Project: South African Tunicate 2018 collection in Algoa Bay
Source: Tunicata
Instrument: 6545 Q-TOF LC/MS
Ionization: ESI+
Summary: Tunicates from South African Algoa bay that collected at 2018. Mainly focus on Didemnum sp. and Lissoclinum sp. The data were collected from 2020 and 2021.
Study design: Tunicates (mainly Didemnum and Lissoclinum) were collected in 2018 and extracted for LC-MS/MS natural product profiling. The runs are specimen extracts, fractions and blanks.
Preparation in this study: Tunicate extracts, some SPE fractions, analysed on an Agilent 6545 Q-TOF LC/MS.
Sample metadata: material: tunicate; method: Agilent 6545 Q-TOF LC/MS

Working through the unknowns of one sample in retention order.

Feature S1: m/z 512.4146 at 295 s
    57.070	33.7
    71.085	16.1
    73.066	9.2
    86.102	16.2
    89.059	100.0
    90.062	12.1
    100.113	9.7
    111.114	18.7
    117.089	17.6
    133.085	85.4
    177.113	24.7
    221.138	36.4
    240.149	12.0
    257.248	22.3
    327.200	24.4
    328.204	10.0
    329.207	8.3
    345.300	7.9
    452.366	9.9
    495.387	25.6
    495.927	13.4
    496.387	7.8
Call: Assigned ions: 221.138 C10H21O5+, 133.085 C6H13O3+, 89.059 C4H9O2+, 57.070 C4H9+. C26H58NO8+; most likely C26H54O8 as [M+NH4]+. No structure assigned. Class: Organooxygen compounds.
Ranked candidates for C26H54O8 [M+NH4]+: 0.38 Dodecylheptaglycol, CCCCCCCCCCCCOCCOCCOCCOCCOCCOCCOCCO; 0.04 CCCCCCOCCOCCOCCOCCOCCOCCOCCOCCCCCC; 0.58 something else

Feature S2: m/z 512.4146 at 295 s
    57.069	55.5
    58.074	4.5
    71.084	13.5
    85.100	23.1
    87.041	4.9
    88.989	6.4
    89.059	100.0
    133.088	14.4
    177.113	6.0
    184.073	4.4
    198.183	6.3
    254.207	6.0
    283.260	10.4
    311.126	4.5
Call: Fragment formulas: 177.113 C8H17O4+, 89.059 C4H9O2+, 85.100 C6H13+, 57.069 C4H9+. Tentatively Dodecylheptaglycol, CCCCCCCCCCCCOCCOCCOCCOCCOCCOCCOCCO or a related isomer (C26H54O8, [M+NH4]+). Class: Organooxygen compounds.
Ranked candidates for C26H54O8 [M+NH4]+: 0.51 Dodecylheptaglycol, CCCCCCCCCCCCOCCOCCOCCOCCOCCOCCOCCO; 0.49 something else

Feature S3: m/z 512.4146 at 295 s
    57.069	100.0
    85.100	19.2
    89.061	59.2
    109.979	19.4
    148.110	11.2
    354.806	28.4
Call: Composition C26H58NO8+; not identified further. A better scan would help confirm this.

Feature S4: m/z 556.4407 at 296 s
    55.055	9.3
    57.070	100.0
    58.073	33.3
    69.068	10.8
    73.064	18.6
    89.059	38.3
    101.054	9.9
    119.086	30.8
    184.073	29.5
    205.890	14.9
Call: C28H62NO9+; most likely C28H58O9 as [M+NH4]+. No structure assigned. A better scan would help confirm this.
Ranked candidates for C28H58O9 [M+NH4]+: 0.45 Octaethylene glycol monododecyl ether, CCCCCCCCCCCCOCCOCCOCCOCCOCCOCCOCCOCCO; 0.55 something else

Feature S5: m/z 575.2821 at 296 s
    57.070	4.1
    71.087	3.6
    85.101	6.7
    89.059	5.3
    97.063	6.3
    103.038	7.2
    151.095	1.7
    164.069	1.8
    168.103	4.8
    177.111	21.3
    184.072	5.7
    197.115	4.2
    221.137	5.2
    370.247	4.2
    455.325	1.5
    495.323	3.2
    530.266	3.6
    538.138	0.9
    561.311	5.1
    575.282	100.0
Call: Tentative composition C29H44NaO10+. A better scan would help confirm this.

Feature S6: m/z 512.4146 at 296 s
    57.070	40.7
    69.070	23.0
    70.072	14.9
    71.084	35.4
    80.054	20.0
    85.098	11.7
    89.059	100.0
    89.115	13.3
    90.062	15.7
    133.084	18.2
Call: C26H58NO8+; most likely C26H54O8 as [M+NH4]+. No structure assigned. A better scan would help confirm this.
Ranked candidates for C26H54O8 [M+NH4]+: 0.35 Dodecylheptaglycol, CCCCCCCCCCCCOCCOCCOCCOCCOCCOCCOCCO; 0.08 CCCCCCOCCOCCOCCOCCOCCOCCOCCOCCCCCC; 0.57 something else

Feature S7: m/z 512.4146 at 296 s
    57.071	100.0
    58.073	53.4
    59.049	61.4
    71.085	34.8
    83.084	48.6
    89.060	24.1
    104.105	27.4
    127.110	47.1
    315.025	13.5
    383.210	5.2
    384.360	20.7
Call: Fragment formulas: 89.060 C4H9O2+, 71.085 C5H11+, 59.049 C3H7O+. Tentative composition C26H58NO8+.

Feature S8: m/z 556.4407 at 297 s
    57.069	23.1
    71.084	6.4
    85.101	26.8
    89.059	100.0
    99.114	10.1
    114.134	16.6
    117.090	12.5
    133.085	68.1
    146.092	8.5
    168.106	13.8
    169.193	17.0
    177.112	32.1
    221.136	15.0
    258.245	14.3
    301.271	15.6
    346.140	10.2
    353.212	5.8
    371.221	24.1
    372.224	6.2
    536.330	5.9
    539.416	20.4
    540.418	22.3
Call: Tentatively Octaethylene glycol monododecyl ether, CCCCCCCCCCCCOCCOCCOCCOCCOCCOCCOCCOCCO or a related isomer (C28H58O9, [M+NH4]+). Class: Organooxygen compounds. A better scan would help confirm this.
Ranked candidates for C28H58O9 [M+NH4]+: 0.61 Octaethylene glycol monododecyl ether, CCCCCCCCCCCCOCCOCCOCCOCCOCCOCCOCCOCCO; 0.08 CCCCCCCCOCCOCCOCCOCCOCCOCCOCCOCCOCCCC; 0.05 CCCCCCCCCCCCC(O)COCCOCCOCCOCCOCCOCCOCCO; 0.26 something else

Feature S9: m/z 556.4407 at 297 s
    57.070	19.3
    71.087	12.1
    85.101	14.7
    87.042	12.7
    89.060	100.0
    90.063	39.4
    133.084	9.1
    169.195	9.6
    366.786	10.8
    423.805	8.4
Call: C28H62NO9+; most likely C28H58O9 as [M+NH4]+. No structure assigned. A better scan would help confirm this.
Ranked candidates for C28H58O9 [M+NH4]+: 0.45 Octaethylene glycol monododecyl ether, CCCCCCCCCCCCOCCOCCOCCOCCOCCOCCOCCOCCO; 0.55 something else

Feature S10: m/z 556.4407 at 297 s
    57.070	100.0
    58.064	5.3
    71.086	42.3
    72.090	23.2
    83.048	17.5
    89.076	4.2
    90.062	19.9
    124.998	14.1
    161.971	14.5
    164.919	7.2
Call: Tentative composition C32H62NO4S+.

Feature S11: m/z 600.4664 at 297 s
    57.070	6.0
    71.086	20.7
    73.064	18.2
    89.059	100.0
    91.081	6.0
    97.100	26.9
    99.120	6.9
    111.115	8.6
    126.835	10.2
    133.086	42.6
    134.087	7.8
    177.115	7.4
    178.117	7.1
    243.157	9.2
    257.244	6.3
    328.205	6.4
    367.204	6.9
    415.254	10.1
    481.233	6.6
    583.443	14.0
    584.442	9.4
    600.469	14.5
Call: Tentatively Polidocanol, CCCCCCCCCCCCOCCOCCOCCOCCOCCOCCOCCOCCOCCO or a related isomer (C30H62O10, [M+NH4]+).
Ranked candidates for C30H62O10 [M+NH4]+: 0.62 Polidocanol, CCCCCCCCCCCCOCCOCCOCCOCCOCCOCCOCCOCCOCCO; 0.14 CCCCCCCOCCOCCOCCOCCOCCOCCOCCOCCOCCOCCCCC; 0.03 CCCCCCOCCOCCOCCOCCOCCOCCOCCOCCOCCOCCCCCC; 0.21 something else

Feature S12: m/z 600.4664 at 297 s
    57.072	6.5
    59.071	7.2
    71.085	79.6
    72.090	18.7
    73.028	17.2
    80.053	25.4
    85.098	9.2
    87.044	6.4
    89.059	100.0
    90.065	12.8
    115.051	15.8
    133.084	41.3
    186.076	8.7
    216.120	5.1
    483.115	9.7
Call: Composition C30H66NO10+; not identified further. A better scan would help confirm this.

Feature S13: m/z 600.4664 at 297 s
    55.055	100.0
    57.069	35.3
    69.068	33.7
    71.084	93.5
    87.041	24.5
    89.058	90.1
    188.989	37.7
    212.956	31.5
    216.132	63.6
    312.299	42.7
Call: Main product ions: 57.069 C4H9+, 55.055 C4H7+. Tentatively Polidocanol, CCCCCCCCCCCCOCCOCCOCCOCCOCCOCCOCCOCCOCCO or a related isomer (C30H62O10, [M+NH4]+).

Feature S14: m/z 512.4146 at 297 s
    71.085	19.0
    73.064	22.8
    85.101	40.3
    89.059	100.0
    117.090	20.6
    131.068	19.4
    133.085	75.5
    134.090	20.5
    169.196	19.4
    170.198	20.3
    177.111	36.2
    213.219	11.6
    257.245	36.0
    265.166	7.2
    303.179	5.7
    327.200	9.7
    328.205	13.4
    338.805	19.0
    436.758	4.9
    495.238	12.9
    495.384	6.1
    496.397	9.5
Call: C26H58NO8+; most likely C26H54O8 as [M+NH4]+. No structure assigned. A better scan would help confirm this.
Ranked candidates for C26H54O8 [M+NH4]+: 0.31 Dodecylheptaglycol, CCCCCCCCCCCCOCCOCCOCCOCCOCCOCCOCCO; 0.04 CCCCCCOCCOCCOCCOCCOCCOCCOCCOCCCCCC; 0.65 something else

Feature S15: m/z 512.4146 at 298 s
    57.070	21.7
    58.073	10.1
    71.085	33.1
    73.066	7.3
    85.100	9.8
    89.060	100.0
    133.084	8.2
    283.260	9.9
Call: Tentatively Dodecylheptaglycol, CCCCCCCCCCCCOCCOCCOCCOCCOCCOCCOCCO or a related isomer (C26H54O8, [M+NH4]+). Class: Organooxygen compounds.
Ranked candidates for C26H54O8 [M+NH4]+: 0.51 Dodecylheptaglycol, CCCCCCCCCCCCOCCOCCOCCOCCOCCOCCOCCO; 0.49 something else
